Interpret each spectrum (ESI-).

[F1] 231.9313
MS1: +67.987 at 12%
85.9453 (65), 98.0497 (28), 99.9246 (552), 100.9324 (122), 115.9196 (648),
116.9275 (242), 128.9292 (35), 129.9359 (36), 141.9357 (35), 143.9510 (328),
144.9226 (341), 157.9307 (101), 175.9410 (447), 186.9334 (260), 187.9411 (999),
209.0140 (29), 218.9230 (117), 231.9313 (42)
Reads as inorganic or metal-containing ion. (p = 0.80). Retention time: 278 s. Energy setting: 25.

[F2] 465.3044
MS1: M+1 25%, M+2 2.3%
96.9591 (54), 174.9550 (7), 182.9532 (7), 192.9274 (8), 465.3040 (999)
Tentatively cholesterol sulfate, CC(C)CCCC(C)C1CCC2C3CC=C4CC(OS(=O)(=O)O)CCC4(C)C3CCC12C or a related isomer (C27H46O4S, [M-H]-). Likely class: Steroids and steroid derivatives. (p = 0.52). Retention time: 263 s. Energy setting: 25.
Fragment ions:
  465.3040 precursor
  96.9591 HO4S-
Candidates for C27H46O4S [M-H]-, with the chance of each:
  cholesterol sulfate, CC(C)CCCC(C)C1CCC2C3CC=C4CC(OS(=O)(=O)O)CCC4(C)C3CCC12C, p=0.34
  CC(C)CCCC(C)C1CCC2C3CC=C4C(OS(=O)(=O)O)CCCC4(C)C3CCC12C, p=0.13
  CC(CCC(C)(C)C)C1CCC2C3CC=C4CC(OS(=O)(=O)O)CCC4(C)C3CCC12C, p=0.09
  CC(C)CCCC(C)C1CC2C3CC=C4CC(OS(=O)(=O)O)CCC4(C)C3CCC2(C)C1, p=0.05
  CC(C)CCCC(C)C1CCC2C3CC=C4CCCC(OS(=O)(=O)O)C4(C)C3CCC12C, p=0.04
  none of these, p=0.35

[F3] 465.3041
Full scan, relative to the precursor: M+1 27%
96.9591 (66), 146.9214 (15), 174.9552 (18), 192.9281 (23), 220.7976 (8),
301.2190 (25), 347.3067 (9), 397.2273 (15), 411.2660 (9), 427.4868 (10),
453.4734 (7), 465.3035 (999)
Tentatively cholesterol sulfate, CC(C)CCCC(C)C1CCC2C3CC=C4CC(OS(=O)(=O)O)CCC4(C)C3CCC12C or a related isomer (C27H46O4S, [M-H]-). Retention time: 270 s. Energy setting: 25.

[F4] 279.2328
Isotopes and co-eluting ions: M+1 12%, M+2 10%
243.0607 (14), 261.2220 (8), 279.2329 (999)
Composition C18H31O2-; not identified further. Possibly formed in the source. Retention time: 269 s. Energy setting: 25.

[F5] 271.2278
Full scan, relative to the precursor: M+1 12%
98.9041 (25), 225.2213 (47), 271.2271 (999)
Ion formula probably C16H31O3-. A better scan would help confirm this. (p = 0.86). Retention time: 278 s. Energy setting: 25.
Fragment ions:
  271.2271 precursor
  225.2213 C15H29O- (CH2O2 lost)

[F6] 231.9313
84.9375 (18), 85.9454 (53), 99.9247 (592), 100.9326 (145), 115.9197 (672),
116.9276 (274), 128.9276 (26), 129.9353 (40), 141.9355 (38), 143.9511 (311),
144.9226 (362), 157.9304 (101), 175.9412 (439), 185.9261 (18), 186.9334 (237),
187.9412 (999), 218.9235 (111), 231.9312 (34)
Reads as inorganic or metal-containing ion. (p = 0.80). Retention time: 269 s. Energy setting: 25.

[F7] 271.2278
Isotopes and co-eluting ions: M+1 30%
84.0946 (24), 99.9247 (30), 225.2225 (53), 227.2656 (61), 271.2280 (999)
Ion formula probably C16H31O3-. Retention time: 270 s. Energy setting: 25.

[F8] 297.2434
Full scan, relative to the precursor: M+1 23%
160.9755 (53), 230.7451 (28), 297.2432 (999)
Ion formula probably C18H33O3-. A better scan would help confirm this. Retention time: 271 s. Energy setting: 25.

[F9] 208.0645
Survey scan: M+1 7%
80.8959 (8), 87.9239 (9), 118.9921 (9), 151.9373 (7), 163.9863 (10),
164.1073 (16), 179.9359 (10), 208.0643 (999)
Ion formula probably C7H14NO4S-. A better scan would help confirm this. Retention time: 271 s. Energy setting: 25.

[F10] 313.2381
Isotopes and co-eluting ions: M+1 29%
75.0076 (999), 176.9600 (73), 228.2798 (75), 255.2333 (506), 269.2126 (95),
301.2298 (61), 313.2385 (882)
Ion C18H33O4-, likely [M-H]- of C18H34O4; structure open. Retention time: 268 s. Energy setting: 25.

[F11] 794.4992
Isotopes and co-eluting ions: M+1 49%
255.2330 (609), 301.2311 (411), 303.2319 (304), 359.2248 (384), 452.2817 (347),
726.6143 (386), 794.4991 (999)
Likely the lipid PE 38:6;O2 (C43H74NO10P, [M-H]-). (p = 0.72). Retention time: 277 s. Energy setting: 25.
Fragment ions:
  794.4991 precursor
  359.2248 C25H29NO-•
  303.2319 C20H31O2-
  255.2330 C16H31O2-

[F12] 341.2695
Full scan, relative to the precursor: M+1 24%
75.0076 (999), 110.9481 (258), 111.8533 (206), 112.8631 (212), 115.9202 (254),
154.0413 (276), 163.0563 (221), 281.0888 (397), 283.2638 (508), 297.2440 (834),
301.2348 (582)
Ion formula probably C20H37O4-. Retention time: 277 s. Energy setting: 25.

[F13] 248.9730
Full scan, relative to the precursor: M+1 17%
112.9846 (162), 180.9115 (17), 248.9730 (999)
Reads as inorganic or metal-containing ion. A better scan would help confirm this. (p = 0.78). Retention time: 268 s. Energy setting: 25.

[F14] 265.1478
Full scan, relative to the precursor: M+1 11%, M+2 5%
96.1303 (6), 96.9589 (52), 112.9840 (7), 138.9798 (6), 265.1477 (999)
Ion formula probably C12H25O4S-. Retention time: 276 s. Energy setting: 25.

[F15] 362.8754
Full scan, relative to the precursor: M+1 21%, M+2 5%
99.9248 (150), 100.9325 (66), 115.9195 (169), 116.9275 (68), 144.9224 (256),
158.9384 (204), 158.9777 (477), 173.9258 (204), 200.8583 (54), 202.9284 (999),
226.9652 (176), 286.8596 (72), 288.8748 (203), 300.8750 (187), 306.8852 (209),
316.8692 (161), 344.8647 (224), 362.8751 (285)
Reads as inorganic or metal-containing ion. (p = 0.80). Retention time: 264 s. Energy setting: 25.

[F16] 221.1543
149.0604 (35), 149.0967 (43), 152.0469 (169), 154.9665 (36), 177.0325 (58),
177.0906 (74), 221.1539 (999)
Composition C14H21O2-; not identified further. Possibly formed in the source. The spectrum may be mixed. Retention time: 277 s. Energy setting: 25.

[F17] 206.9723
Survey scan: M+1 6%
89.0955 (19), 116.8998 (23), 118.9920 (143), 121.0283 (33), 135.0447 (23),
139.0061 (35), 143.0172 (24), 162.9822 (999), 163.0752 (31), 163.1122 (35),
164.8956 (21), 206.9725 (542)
Reads as inorganic or metal-containing ion. A better scan would help confirm this. (p = 0.78). Retention time: 274 s. Energy setting: 25.

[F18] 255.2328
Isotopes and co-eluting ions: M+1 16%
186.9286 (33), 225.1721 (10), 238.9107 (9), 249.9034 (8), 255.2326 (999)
Reads as inorganic or metal-containing ion. A better scan would help confirm this. (p = 0.78). Retention time: 279 s. Energy setting: 25.

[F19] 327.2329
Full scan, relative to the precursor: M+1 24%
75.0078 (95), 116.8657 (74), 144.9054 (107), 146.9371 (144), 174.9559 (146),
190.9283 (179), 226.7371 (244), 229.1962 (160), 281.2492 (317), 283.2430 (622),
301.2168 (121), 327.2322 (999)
Likely the lipid FA 22:6 (C22H32O2, [M-H]-). Retention time: 275 s. Energy setting: 25.

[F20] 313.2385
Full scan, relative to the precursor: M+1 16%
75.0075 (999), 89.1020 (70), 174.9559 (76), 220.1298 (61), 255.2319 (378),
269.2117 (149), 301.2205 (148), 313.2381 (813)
Ion C18H33O4-, likely [M-H]- of C18H34O4; structure open. Retention time: 276 s. Energy setting: 25.

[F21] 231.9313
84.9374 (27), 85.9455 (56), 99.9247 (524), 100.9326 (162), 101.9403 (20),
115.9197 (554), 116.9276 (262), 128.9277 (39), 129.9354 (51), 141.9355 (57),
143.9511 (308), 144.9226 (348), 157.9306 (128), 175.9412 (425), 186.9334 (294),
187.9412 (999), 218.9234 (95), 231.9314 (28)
Reads as inorganic or metal-containing ion. (p = 0.80). Retention time: 263 s. Energy setting: 25.

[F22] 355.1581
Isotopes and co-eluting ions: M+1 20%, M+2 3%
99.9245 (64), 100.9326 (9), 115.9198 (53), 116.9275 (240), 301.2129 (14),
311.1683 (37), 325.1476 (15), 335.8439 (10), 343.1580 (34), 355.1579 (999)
Reads as iron adduct ion (FeC17H31O4-). (p = 0.54). Retention time: 265 s. Energy setting: 25.

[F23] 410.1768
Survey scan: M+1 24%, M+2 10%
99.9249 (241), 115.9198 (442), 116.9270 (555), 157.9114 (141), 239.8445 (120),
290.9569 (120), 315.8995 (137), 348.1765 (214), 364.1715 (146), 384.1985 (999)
Reads as iron adduct ion (FeC17H37NO4Cl-). (p = 0.70). Retention time: 276 s. Energy setting: 25.

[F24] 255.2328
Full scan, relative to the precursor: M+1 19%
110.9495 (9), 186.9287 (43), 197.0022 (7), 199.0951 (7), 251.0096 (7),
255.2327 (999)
Ion formula probably C16H31O2-. Retention time: 272 s. Energy setting: 25.

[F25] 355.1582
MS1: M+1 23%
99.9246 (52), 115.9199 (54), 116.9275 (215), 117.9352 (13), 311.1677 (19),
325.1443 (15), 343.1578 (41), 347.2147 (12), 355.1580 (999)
Reads as iron adduct ion (FeC17H31O4-). (p = 0.54). Retention time: 272 s. Energy setting: 25.

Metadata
Organism: Mus musculus
MS platform: Thermo Q Exactive Plus Orbitrap
Preparation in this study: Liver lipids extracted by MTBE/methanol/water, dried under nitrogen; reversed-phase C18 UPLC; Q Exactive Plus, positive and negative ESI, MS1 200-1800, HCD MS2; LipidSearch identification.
Treatment: 24 h fasting then N-acetylcysteine
Method: negative mode, reversed phase C18
Genotype: wild type
Time: 3 h NAC
Material: liver
Study: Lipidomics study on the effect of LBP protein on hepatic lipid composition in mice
